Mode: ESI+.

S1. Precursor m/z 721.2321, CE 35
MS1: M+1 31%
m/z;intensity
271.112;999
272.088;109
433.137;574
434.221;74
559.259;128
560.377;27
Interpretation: Ranked ion formulas (unconfirmed): C28H42N4O16P+, score 0.12. Retention time: 3115 s.

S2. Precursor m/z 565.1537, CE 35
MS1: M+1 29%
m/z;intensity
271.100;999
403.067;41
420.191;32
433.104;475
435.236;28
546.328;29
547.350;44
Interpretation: Composition C26H29O14+; not identified further. A better scan would help confirm this. Retention time: 3116 s.

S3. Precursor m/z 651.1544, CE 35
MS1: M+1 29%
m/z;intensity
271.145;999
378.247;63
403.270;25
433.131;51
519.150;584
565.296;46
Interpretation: Composition C29H31O17+; not identified further. A better scan would help confirm this. Much of the strong signal is not assigned to this ion. Retention time: 3133 s.

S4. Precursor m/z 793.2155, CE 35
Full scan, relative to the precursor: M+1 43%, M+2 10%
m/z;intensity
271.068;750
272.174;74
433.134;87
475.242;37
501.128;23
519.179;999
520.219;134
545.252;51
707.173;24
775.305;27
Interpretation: Tentative composition C34H42NaO20+. A better scan would help confirm this. Retention time: 3137 s.
Peaks: 433.134: C18H25O12+

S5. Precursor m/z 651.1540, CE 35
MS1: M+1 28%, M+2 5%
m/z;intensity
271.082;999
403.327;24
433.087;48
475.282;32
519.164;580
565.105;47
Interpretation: Ranked ion formulas (unconfirmed): C33H33O10P2+, score 0.35. Retention time: 3166 s.

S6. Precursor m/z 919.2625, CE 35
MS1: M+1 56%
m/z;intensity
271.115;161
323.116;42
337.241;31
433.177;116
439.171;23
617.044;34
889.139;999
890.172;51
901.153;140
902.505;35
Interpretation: Tentative composition C44H48NaO20+. Much of the strong signal is not assigned to this ion. Retention time: 3200 s.

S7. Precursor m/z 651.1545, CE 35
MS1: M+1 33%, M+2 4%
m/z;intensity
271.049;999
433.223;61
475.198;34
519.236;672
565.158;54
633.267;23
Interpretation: Composition C29H31O17+; not identified further. A better scan would help confirm this. Much of the strong signal is not assigned to this ion. Retention time: 3300 s.

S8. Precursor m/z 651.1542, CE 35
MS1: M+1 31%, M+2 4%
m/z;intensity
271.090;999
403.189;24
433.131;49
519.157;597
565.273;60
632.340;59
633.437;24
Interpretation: Ranked ion formulas (unconfirmed): C23H32N4O16P+, score 0.09. Retention time: 3333 s.

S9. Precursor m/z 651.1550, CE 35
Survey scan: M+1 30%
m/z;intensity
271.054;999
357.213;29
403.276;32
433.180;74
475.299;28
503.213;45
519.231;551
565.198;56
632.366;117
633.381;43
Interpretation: Composition C29H31O17+; not identified further. A better scan would help confirm this. Retention time: 3366 s.

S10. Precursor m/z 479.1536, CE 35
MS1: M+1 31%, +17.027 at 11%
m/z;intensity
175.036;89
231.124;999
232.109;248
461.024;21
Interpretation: Tentative composition C23H27O11+. A better scan would help confirm this. Retention time: 3375 s.

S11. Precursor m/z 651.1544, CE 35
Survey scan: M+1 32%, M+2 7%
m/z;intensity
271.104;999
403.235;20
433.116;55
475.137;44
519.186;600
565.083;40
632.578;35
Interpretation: Composition C29H31O17+; not identified further. A better scan would help confirm this. Retention time: 3436 s.

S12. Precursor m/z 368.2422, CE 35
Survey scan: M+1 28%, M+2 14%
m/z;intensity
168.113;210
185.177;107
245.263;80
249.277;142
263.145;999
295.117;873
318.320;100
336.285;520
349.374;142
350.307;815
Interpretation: Tentative composition C20H34NO5+. A better scan would help confirm this. Much of the strong signal is not assigned to this ion. Retention time: 3535 s.

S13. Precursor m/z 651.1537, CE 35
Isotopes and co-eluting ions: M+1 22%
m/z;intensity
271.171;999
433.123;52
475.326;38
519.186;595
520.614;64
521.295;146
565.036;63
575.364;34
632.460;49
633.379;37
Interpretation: Composition C29H31O17+; not identified further. A better scan would help confirm this. Retention time: 3568 s.

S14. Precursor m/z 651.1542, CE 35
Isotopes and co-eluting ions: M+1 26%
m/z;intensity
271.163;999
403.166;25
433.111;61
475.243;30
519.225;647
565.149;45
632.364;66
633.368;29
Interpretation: Composition C29H31O17+; not identified further. A better scan would help confirm this. Much of the strong signal is not assigned to this ion. Retention time: 3639 s.

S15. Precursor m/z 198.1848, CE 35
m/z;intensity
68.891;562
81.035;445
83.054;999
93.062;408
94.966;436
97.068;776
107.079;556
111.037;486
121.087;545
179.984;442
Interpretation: Tentative composition C12H24NO+. Much of the strong signal is not assigned to this ion. Retention time: 3677 s.

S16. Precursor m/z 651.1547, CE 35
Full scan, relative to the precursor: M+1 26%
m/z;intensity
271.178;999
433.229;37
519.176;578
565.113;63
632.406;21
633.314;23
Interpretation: Composition C29H31O17+; not identified further. A better scan would help confirm this. Much of the strong signal is not assigned to this ion. Retention time: 3706 s.

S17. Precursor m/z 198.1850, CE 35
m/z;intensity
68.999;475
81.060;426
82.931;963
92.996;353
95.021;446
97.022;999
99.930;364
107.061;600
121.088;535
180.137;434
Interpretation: Tentative composition C12H24NO+. Much of the strong signal is not assigned to this ion. The spectrum may be mixed. Retention time: 3829 s.

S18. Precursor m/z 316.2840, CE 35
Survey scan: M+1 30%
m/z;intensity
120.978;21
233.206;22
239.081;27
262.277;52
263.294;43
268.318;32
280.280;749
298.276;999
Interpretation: Tentative composition C18H38NO3+. Retention time: 3831 s.

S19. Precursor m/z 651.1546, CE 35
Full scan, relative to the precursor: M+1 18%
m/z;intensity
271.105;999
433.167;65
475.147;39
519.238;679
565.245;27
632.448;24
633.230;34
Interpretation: Composition C29H31O17+; not identified further. A better scan would help confirm this. Retention time: 3839 s.

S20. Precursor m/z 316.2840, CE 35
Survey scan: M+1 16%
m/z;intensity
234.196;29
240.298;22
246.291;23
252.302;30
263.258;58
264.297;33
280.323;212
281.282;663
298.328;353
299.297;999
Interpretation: Tentative composition C18H38NO3+. A better scan would help confirm this. Much of the strong signal is not assigned to this ion. Retention time: 3880 s.

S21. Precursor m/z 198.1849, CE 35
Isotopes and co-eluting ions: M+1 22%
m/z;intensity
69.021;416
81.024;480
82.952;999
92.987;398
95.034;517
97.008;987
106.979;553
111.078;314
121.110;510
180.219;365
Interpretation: Tentative composition C12H24NO+. Much of the strong signal is not assigned to this ion. Retention time: 3911 s.

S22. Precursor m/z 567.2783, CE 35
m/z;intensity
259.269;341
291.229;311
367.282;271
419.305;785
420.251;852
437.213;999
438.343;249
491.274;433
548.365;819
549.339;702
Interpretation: Tentative composition C29H43O11+. A better scan would help confirm this. Much of the strong signal is not assigned to this ion. The spectrum may be mixed. Retention time: 3926 s.

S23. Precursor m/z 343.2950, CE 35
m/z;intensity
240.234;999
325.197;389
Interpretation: Tentative composition C19H39N2O3+. Retention time: 3944 s.

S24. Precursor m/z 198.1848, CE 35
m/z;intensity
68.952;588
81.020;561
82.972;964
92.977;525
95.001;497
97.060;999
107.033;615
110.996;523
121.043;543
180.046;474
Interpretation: Tentative composition C12H24NO+. Much of the strong signal is not assigned to this ion. The spectrum may be mixed. Retention time: 3948 s.

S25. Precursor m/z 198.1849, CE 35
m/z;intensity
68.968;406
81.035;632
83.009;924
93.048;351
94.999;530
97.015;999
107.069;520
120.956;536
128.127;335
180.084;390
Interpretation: Tentative composition C12H24NO+. Much of the strong signal is not assigned to this ion. Retention time: 3984 s.

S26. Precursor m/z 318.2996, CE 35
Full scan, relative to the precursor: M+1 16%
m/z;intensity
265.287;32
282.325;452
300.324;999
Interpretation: Tentative composition C18H40NO3+. Much of the strong signal is not assigned to this ion. Retention time: 4009 s.

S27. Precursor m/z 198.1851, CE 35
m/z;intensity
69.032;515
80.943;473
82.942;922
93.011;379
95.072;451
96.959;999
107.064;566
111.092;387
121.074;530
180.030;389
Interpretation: Tentative composition C12H24NO+. Much of the strong signal is not assigned to this ion. Retention time: 4053 s.

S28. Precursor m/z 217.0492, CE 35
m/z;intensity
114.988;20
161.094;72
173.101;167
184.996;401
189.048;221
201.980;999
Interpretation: Composition C12H9O4+; not identified further. A better scan would help confirm this. Much of the strong signal is not assigned to this ion. Retention time: 4055 s.

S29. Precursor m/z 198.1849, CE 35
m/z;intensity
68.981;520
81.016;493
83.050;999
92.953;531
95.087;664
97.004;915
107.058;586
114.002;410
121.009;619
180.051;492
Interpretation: Tentative composition C12H24NO+. Much of the strong signal is not assigned to this ion. Retention time: 4103 s.

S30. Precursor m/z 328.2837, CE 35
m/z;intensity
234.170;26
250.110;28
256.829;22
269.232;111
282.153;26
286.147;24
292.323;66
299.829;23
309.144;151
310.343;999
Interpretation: Tentative composition C19H38NO3+. A better scan would help confirm this. Much of the strong signal is not assigned to this ion. The spectrum may be mixed. Retention time: 4133 s.

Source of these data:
Listed for the study as a whole: Petroselinum crispum, blank sample
MS platform: LTQ-FT (Thermo Fisher Scientific)
Sample metadata: treatment: cultivation shelf grown; cultivar: Paramount; tissue: root; organism: Petroselinum crispum
Project: LC-MS analysis of parsley
